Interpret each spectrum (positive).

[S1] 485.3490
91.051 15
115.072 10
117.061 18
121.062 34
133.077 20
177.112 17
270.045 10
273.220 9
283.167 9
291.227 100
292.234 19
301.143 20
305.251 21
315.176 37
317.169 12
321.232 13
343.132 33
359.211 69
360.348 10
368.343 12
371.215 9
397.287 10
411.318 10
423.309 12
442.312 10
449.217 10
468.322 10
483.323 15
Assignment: Ion formula C27H49O7+; adduct and structure open. Another ion of the same compound would help confirm this. Much of the strong signal is not assigned to this ion. Elutes at 1554 s.

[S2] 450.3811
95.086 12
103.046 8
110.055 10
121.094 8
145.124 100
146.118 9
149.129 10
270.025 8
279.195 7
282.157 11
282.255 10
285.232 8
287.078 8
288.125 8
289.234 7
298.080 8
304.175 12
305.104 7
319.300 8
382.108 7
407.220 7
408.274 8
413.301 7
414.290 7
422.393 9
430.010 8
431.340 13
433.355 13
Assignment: Best ion formula, uncertain: C24H52NO6+. Much of the strong signal is not assigned to this ion. Elutes at 1613 s.

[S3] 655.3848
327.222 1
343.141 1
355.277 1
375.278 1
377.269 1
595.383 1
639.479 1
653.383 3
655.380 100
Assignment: Best ion formula, uncertain: C33H60KO10+. Another ion of the same compound would help confirm this. Elutes at 1537 s.

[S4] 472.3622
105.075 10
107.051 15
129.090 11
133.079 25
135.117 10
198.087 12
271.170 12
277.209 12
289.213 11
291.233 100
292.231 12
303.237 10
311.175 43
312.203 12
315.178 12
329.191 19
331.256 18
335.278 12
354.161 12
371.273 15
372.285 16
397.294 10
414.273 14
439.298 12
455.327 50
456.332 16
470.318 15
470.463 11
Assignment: Low-mass fragments fit 135.117 C10H15+, 107.051 C7H7O+. Elutes at 1597 s.

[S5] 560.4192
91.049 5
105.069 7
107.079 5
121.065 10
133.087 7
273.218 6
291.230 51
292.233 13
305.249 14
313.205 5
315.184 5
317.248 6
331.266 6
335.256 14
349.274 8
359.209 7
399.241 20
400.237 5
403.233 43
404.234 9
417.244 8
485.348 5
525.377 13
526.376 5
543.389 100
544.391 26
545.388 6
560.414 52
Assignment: Losses from the precursor: NH3 to 543.389. Elutes at 1610 s.

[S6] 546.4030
91.052 2
105.068 2
107.085 3
119.079 3
121.065 9 C8H9O+
133.087 11
271.156 2
273.213 4
291.231 37 C19H31O2+
292.232 7
297.170 3
315.180 8 C16H27O6+
316.184 2
317.247 4
335.257 20
336.257 5
359.206 7 C18H31O7+
403.232 94 C20H35O8+
404.235 17
405.238 2
441.322 2
485.347 4
510.386 2
528.402 2
529.373 100 C29H53O8+ (NH3 lost)
530.376 33
531.379 6
546.398 31 C29H56NO8+ precursor
Assignment: Likely formula C29H52O8 ([M+NH4]+, ion C29H56NO8+). Class: Benzene and substituted derivatives. Confidence 0.89. Elutes at 1534 s.
Structure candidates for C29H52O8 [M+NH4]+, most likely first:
0.08 CCCCCCC(C)(C)c1ccc(OCCOCCOCCOCCOCCOCCOCCO)cc1
0.05 CCCCCCCCCc1ccc(OCCOCCOCCOCCOCCOCCOCCO)cc1
0.87 not listed

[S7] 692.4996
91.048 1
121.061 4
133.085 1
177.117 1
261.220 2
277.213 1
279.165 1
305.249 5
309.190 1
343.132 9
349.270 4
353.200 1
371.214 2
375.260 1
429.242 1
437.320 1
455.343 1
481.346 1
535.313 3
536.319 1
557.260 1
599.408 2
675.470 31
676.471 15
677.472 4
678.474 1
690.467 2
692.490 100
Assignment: Losses from the precursor: NH3 to 675.470. Elutes at 1577 s.

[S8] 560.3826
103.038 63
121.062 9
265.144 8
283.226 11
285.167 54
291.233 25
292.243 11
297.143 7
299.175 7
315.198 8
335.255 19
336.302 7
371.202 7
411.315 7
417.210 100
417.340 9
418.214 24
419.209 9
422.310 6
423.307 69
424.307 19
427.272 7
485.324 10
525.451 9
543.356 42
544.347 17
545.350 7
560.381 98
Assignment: Losses from the precursor: NH3 to 543.356. Elutes at 1540 s.

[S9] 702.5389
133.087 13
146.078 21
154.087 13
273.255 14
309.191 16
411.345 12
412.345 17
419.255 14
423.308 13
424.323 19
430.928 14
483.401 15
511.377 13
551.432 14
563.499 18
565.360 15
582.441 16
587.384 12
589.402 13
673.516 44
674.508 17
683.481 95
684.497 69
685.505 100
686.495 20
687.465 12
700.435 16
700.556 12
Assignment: Losses from the precursor: C2H4 to 674.508. Low-mass fragments fit 133.087 C6H13O3+. Elutes at 1609 s.

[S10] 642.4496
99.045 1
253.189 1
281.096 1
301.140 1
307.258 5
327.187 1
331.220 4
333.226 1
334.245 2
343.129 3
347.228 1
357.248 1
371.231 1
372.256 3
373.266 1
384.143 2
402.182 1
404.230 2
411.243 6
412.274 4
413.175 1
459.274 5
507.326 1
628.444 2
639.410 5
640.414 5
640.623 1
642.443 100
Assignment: Low-mass fragments fit 99.045 C5H7O2+. Elutes at 1591 s.

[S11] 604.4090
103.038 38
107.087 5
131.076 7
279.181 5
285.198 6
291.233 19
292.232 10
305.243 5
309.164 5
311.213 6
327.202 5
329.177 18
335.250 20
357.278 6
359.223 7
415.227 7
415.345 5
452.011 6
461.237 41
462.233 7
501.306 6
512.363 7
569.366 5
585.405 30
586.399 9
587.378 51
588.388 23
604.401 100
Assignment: Losses from the precursor: NH3 to 587.378, H2O to 586.399. Elutes at 1538 s.

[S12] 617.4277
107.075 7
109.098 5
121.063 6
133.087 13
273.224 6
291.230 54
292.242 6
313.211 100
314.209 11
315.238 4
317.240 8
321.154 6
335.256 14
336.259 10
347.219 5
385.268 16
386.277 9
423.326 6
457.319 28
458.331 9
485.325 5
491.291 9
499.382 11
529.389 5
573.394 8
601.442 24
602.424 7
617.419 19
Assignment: Best ion formula, uncertain: C33H61O10+. Another ion of the same compound would help confirm this. Elutes at 1538 s.

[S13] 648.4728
277.216 4 C18H29O2+
291.232 12 C19H31O2+
292.230 3
299.188 4
303.228 4 C15H31N2O4+
305.266 3
315.168 2
321.232 3 C22H29N2+
331.223 5 C16H31N2O5+
335.249 5 C23H31N2+
343.119 3
349.265 4 C24H33N2+
357.229 5
359.200 2
371.196 5 C16H27N4O6+
443.262 2
487.283 3
491.285 5 C25H39N4O6+
555.383 9 C33H51N2O5+ (C2H11N3O lost)
556.382 3
613.435 7 C35H57N4O5+ (H2O + NH3 lost)
614.423 3
631.440 45 C35H59N4O6+ (NH3 lost)
631.650 3
632.442 20
633.447 3
646.387 5
648.468 100 C35H62N5O6+ precursor
Assignment: Best ion formula, uncertain: C35H62N5O6+. Confidence 0.58. Elutes at 1581 s.

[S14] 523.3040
91.049 1
104.105 1
167.861 1
288.079 1
289.095 2
311.121 2
316.233 1
327.185 1
337.260 1 C17H37O6+
352.150 1
355.261 4 C19H40KO3+
357.287 1
371.255 1 C19H40KO4+
373.275 7 C24H37O3+
384.160 1
418.354 1
425.331 1
504.296 1
507.150 1
521.165 1
521.305 5
523.302 100 C27H48KO7+ precursor
Assignment: Likely formula C27H48O7 ([M+K]+, ion C27H48KO7+). Another ion of the same compound would help confirm this. Confidence 0.76. Elutes at 1555 s.

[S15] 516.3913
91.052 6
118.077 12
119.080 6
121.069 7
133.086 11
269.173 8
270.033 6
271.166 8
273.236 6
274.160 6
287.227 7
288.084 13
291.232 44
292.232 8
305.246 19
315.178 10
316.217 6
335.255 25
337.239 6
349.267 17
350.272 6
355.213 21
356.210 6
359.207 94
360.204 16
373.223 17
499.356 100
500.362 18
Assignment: Likely formula C28H50O7 ([M+NH4]+, ion C28H54NO7+). Much of the strong signal is not assigned to this ion. Elutes at 1600 s.

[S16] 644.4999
117.088 2
121.062 1
133.085 4
301.272 12
302.278 2
305.246 2
309.199 3
345.303 2
349.265 3
353.216 2
363.303 1
371.220 2
397.252 3
415.244 2
441.265 1
459.275 11
460.281 3
491.280 5
495.384 1
539.403 3
583.446 4 C30H63O10+ (C2H7NO lost)
584.443 2
627.466 74 C32H67O11+ (NH3 lost)
628.467 34
629.470 6
631.440 22
641.417 2
644.492 100 C32H70NO11+ precursor
Assignment: Best ion formula, uncertain: C32H70NO11+. Confidence 0.78. Elutes at 1611 s.

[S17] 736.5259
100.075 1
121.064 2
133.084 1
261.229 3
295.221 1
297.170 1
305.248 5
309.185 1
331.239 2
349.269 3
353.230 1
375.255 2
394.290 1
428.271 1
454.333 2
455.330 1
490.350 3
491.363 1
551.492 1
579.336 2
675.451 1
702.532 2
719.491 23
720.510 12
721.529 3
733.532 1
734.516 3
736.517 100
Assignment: Formula candidates: C42H75NO7P+ (score 0.10, explains 86%). Elutes at 1571 s.

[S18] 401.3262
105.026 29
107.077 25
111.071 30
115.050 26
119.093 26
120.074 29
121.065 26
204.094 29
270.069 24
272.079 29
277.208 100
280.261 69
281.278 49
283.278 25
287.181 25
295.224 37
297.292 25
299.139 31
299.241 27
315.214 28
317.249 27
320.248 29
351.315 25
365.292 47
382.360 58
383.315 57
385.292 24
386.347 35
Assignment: Losses from the precursor: H2O to 383.315. Low-mass fragments fit 115.050 C4H7N2O2+. Elutes at 1602 s.

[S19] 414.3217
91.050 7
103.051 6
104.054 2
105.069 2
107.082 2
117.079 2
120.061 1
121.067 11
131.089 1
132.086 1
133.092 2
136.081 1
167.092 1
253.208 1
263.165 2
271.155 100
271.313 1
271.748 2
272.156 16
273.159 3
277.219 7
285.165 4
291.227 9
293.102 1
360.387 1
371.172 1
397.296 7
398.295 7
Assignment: Formula candidates: C23H44NO5+ (score 0.31, explains 35%). Elutes at 1546 s.

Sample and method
Organism: Streptomyces
Acquired on: GCT
This injection: material: bacterial culture isolated from marine sponge; setting: marine sponge-associated
Dataset: Streptomyces from around Sabang island
